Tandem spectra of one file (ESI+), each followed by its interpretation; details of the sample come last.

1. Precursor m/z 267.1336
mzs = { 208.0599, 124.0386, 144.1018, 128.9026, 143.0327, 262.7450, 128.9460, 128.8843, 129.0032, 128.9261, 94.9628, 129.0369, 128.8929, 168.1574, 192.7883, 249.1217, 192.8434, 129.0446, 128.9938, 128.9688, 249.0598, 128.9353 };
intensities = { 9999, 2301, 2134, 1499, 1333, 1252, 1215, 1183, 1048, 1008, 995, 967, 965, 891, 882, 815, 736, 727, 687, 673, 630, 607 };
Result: C13H19N2O4+; most likely C13H18N2O4 as [M+H]+. No structure assigned. Eluted at 1.9 min.
Peak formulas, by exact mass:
124.0386: C6H6NO2+
128.9938: C3HN2O4+
129.0446: C8H5N2+
144.1018: C7H14NO2+
208.0599: C10H10NO4+ (loss of C3H9N)

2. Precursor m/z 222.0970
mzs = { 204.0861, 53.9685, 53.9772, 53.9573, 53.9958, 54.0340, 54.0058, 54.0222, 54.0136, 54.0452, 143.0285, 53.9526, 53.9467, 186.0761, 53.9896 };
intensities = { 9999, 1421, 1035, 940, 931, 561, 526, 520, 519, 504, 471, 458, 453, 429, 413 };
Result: C8H16NO6+; most likely C8H15NO6 as [M+H]+. No structure assigned. Eluted at 8.2 min.
Peak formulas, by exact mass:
54.0340: C3H4N+
186.0761: C8H12NO4+ (loss of 2 H2O)
204.0861: C8H14NO5+ (loss of H2O)

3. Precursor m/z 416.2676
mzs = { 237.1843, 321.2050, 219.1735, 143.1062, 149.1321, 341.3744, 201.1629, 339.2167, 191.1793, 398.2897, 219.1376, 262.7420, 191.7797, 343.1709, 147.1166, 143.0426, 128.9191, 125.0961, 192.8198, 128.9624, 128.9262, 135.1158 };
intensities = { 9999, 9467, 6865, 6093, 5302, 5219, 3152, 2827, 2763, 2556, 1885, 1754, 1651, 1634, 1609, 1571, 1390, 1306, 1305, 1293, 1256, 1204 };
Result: Unknown. Eluted at 6.6 min.

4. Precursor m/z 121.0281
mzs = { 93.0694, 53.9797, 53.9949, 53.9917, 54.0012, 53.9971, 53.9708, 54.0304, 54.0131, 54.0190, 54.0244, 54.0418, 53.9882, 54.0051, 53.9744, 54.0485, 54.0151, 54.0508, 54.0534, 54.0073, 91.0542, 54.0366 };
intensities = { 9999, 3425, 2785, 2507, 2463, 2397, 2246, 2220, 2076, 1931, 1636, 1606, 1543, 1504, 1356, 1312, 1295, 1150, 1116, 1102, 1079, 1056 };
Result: Tentative composition C7H5O2+. This spectrum alone may not be enough to confirm it. Much of the strong signal is not assigned to this ion. Eluted at 3.4 min.

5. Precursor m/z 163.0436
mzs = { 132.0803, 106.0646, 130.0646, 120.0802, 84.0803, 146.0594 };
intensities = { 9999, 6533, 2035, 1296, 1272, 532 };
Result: Unassigned. Eluted at 1.3 min.

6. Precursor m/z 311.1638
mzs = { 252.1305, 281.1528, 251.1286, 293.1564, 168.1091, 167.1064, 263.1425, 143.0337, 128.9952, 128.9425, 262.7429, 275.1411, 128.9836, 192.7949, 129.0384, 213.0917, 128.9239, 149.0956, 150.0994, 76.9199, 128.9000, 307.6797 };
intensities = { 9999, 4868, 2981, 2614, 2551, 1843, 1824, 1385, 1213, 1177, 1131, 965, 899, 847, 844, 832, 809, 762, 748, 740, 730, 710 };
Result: Tentative composition C20H23O3+. Much of the strong signal is not assigned to this ion. Eluted at 6.8 min.

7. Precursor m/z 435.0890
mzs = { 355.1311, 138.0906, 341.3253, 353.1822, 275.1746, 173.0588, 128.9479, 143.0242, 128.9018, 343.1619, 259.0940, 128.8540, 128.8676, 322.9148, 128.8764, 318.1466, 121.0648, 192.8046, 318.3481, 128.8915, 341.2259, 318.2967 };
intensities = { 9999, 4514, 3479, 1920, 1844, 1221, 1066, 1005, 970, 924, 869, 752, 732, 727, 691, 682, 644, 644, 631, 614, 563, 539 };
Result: Losses from the precursor: SO3 to 355.1311. Eluted at 1.5 min.

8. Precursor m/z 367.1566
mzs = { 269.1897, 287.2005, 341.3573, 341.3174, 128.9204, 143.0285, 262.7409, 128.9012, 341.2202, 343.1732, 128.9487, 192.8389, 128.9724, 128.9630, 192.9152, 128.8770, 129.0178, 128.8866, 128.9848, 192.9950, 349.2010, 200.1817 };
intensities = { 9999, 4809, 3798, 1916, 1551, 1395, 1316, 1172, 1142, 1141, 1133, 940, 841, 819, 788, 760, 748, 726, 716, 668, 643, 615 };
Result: Tentative composition C19H27O5S+. Eluted at 7.8 min.
Peak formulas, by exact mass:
128.9630: C4HO3S+
128.9848: CH5O5S+
129.0178: C5H5O4+
192.9950: C9H5O3S+
269.1897: C19H25O+ (loss of H2O4S)
287.2005: C19H27O2+ (loss of SO3)

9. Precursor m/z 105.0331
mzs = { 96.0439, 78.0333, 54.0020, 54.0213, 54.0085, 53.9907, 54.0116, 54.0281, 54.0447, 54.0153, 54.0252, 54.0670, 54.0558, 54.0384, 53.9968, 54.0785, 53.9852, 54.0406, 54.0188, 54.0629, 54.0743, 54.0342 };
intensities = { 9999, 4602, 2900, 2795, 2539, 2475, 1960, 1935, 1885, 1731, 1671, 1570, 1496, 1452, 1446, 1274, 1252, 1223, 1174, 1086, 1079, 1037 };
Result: Tentative composition C7H5O+. Possibly formed in the source. Much of the strong signal is not assigned to this ion. Eluted at 4.1 min.

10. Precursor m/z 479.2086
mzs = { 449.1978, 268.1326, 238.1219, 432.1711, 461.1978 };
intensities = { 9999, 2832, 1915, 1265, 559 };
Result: Losses from the precursor: CH2O to 449.1978. Candidate ion formulas, none certain: C28H32ClN2O3+ 0.15; C24H32N4NaO3S+ 0.13. Eluted at 7.7 min.

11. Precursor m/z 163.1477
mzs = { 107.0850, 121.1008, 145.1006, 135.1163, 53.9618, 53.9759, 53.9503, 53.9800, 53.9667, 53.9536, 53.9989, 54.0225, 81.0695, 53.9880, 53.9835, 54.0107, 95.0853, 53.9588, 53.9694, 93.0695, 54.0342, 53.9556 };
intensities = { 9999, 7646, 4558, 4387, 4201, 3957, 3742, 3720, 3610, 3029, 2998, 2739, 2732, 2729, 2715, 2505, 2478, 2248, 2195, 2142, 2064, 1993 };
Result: Tentative composition C12H19+. Much of the strong signal is not assigned to this ion. Eluted at 8.8 min.

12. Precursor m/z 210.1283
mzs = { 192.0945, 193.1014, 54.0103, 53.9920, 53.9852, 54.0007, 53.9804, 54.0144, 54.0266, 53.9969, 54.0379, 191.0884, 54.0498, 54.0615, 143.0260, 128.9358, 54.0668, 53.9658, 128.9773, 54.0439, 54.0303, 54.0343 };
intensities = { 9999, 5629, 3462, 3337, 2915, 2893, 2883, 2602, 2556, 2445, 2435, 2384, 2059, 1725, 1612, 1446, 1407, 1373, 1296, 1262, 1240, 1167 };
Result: Losses from the precursor: NH3 to 193.1014. Eluted at 3.9 min.

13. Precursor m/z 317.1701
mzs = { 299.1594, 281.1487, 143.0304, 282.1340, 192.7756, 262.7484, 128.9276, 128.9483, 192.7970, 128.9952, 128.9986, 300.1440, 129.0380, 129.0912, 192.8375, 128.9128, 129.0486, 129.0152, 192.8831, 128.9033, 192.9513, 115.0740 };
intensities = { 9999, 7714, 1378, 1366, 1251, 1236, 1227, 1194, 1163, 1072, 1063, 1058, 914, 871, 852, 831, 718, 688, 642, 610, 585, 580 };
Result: C14H25N2O6+; most likely C14H24N2O6 as [M+H]+. No structure assigned. Eluted at 5.1 min.
Peak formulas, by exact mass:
129.0912: C7H13O2+
281.1487: C14H21N2O4+ (loss of 2 H2O)
282.1340: C14H20NO5+ (loss of H2O + NH3)
299.1594: C14H23N2O5+ (loss of H2O)
300.1440: C14H22NO6+ (loss of NH3)

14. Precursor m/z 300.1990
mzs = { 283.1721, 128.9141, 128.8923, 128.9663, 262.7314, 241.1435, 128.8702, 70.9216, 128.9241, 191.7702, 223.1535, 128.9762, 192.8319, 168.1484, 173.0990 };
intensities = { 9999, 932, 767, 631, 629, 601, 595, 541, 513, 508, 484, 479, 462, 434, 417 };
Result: Tentative composition C16H30NO2S+. Eluted at 8.9 min.
Peak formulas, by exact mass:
173.0990: C9H17OS+
283.1721: C16H27O2S+ (loss of NH3)

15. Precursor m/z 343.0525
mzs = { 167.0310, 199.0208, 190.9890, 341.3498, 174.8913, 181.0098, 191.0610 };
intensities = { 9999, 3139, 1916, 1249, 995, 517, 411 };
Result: Tentative composition C12H15N4O4S2+. Eluted at 1.1 min.
Peak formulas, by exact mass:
167.0310: C4H11N2OS2+
199.0208: C4H11N2O3S2+

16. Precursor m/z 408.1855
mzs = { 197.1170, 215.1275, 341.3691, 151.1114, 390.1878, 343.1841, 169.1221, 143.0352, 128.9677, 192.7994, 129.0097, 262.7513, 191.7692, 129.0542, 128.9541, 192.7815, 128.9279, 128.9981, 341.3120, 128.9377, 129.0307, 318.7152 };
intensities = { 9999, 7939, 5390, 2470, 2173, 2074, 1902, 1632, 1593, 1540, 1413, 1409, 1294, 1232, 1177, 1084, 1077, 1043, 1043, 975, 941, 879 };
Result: Tentative composition C17H30NO10+. Eluted at 6.4 min.

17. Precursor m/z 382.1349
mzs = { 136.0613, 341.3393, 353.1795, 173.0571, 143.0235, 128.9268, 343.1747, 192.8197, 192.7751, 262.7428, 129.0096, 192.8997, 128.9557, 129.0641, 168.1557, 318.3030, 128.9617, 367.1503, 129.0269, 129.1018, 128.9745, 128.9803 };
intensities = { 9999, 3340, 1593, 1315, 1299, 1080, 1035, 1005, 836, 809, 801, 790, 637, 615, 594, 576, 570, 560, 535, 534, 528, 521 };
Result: No confident match or formula. Eluted at 2.2 min.

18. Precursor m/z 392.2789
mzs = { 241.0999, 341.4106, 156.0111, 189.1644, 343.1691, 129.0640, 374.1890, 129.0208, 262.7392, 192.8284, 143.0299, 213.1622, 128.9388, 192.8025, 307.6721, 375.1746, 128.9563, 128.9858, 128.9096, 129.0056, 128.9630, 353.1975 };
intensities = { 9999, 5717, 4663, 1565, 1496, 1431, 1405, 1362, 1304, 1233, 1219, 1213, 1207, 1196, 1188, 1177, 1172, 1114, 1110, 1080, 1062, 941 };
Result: Tentative composition C23H38NO4+. Much of the strong signal is not assigned to this ion. Eluted at 9.3 min.

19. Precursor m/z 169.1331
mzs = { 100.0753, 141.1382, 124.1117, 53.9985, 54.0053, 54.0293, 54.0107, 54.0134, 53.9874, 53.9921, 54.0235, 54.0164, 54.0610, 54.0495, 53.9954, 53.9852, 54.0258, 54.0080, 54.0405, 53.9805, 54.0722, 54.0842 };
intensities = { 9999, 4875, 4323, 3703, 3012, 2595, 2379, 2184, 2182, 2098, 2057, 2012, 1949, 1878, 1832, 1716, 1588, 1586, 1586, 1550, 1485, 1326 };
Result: Tentative composition C9H17N2O+. Much of the strong signal is not assigned to this ion. Eluted at 4.4 min.

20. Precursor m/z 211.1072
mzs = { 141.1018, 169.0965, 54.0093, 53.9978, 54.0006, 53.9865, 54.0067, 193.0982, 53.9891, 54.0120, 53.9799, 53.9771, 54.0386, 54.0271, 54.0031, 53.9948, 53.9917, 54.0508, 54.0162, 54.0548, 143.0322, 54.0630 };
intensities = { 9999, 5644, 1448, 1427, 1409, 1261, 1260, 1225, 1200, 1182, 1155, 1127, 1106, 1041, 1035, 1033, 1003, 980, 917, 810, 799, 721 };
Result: C10H15N2O3+; most likely C10H14N2O3 as [M+H]+. No structure assigned. Eluted at 3.9 min.
Peak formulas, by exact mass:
53.9978: C2NO+
141.1018: C7H13N2O+ (loss of C3H2O2)
169.0965: C8H13N2O2+ (loss of C2H2O)

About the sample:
Organism: Homo sapiens
Acquired on: LTQ Orbitrap
Time: 30 min
Treatment: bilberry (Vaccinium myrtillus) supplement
Material: urine
Method: positive ionization, DDA, LTQ Orbitrap
Title: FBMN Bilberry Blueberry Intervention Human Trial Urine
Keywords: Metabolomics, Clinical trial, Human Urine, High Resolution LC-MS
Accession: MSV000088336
